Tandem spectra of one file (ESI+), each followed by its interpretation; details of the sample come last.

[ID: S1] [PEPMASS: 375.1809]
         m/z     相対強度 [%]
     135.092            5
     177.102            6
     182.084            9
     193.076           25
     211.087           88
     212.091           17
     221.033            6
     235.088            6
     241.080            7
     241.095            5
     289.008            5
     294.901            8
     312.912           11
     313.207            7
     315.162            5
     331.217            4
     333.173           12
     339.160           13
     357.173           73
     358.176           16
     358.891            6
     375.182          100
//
Ion C22H23N4O2+, likely [M+H]+ of C22H22N4O2; structure open. Elutes at 7.7 min.
Annotated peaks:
  375.182: C22H23N4O2+ (precursor)
  357.173: C22H21N4O+
  339.160: C22H19N4+
  315.162: C20H19N4+
  235.088: C15H11N2O+
  211.087: C13H11N2O+
  193.076: C13H9N2+
  182.084: C12H10N2+•
  177.102: C10H13N2O+
  135.092: C8H11N2+

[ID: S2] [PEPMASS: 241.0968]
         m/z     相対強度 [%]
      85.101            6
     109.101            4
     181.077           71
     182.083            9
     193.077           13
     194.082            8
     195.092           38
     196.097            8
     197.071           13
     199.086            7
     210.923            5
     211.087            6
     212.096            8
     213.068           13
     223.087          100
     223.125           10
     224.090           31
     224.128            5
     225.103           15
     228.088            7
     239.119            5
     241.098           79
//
Ion C14H13N2O2+, likely [M+H]+ of C14H12N2O2; structure open. Elutes at 7.8 min.
Ranked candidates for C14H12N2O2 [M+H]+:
  O=C(O)CCc1nccc2c1[nH]c1ccccc12 (18%)
  other (82%)
Annotated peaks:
  241.098: C14H13N2O2+ (precursor)
  223.087: C14H11N2O+
  211.087: C13H11N2O+
  199.086: C12H11N2O+
  197.071: C12H9N2O+
  195.092: C13H11N2+
  193.077: C13H9N2+

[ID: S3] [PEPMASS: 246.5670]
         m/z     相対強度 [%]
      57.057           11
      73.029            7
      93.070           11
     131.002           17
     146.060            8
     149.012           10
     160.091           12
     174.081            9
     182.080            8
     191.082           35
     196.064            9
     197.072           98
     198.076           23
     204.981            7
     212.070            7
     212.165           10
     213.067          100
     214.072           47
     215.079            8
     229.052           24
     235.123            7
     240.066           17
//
Formula: undetermined. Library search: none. Elutes at 7.8 min.

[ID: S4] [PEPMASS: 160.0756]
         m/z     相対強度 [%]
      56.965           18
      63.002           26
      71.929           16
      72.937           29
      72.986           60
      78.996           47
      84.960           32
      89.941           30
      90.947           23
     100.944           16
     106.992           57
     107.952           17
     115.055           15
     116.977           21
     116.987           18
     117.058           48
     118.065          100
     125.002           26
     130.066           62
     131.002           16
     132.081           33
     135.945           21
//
[M+H]+ of C10H9NO; best candidate, uncertain: Indole-3-acetaldehyde, O=CCc1c[nH]c2ccccc12. Much of the strong signal is not assigned to this ion. Elutes at 7.8 min.

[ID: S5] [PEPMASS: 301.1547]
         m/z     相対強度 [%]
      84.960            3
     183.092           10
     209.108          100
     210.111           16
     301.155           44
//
Tentative formulas, best first: C17H21N2O3+, score 0.59. Top candidate: [M+H]+ of C17H20N2O3. If C17H21N2O3+: peaks explained: 209.108 C14H13N2+, 183.092 C12H11N2+. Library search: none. Elutes at 7.9 min.

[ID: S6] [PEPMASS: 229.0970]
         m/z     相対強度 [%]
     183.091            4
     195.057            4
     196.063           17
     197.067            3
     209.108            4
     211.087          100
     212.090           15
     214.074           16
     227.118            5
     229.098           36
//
Ion C13H13N2O2+, likely [M+H]+ of C13H12N2O2; structure open. Elutes at 8.2 min.
Ranked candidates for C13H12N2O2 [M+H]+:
  2-(2-aminoanilino)benzoic acid, Nc1ccccc1Nc1ccccc1C(=O)O (9%)
  Sphecoline A, CC(O)c1[nH]c(=O)cc2c1[nH]c1ccccc12 (5%)
  1-(9H-pyrido[3,4-b]indol-1-yl)ethane-1,2-diol, OCC(O)c1nccc2c1[nH]c1ccccc12 (4%)
  6,7,8,9-tetrahydrophenazine-1-carboxylic acid, O=C(O)c1cccc2nc3c(nc12)CCCC3 (3%)
  other (79%)
Annotated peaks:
  229.098: C13H13N2O2+ (precursor)
  214.074: C12H10N2O2+•
  211.087: C13H11N2O+
  196.063: C12H8N2O+•

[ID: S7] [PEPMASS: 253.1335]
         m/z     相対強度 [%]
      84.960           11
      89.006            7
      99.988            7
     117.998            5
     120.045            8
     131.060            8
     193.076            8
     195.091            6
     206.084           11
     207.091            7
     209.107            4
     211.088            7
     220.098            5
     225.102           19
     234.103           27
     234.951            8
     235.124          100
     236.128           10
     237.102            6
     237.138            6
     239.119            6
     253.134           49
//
Ion formula probably C16H17N2O+. Elutes at 8.3 min.
Annotated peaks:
  253.134: C16H17N2O+ (precursor)
  239.119: C15H15N2O+
  235.124: C16H15N2+
  225.102: C14H13N2O+
  211.088: C13H11N2O+
  209.107: C14H13N2+
  207.091: C14H11N2+
  206.084: C14H10N2+•
  195.091: C13H11N2+
  193.076: C13H9N2+
  131.060: C8H7N2+
  120.045: C7H6NO+

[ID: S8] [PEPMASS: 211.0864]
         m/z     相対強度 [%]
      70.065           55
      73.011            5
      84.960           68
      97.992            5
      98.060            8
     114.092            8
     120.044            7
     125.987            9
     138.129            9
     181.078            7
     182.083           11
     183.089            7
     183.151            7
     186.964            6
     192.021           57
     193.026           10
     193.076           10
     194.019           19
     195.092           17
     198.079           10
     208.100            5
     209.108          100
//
The ion is C13H11N2O+. This scan alone may not settle the call. Much of the strong signal is not assigned to this ion. Elutes at 8.4 min.

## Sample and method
Source: Pseudomonas protegens
Acquired on: maXis
Preparation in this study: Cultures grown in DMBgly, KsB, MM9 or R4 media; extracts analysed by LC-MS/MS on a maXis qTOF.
Strain: Pf5
Medium: DMBgly
Data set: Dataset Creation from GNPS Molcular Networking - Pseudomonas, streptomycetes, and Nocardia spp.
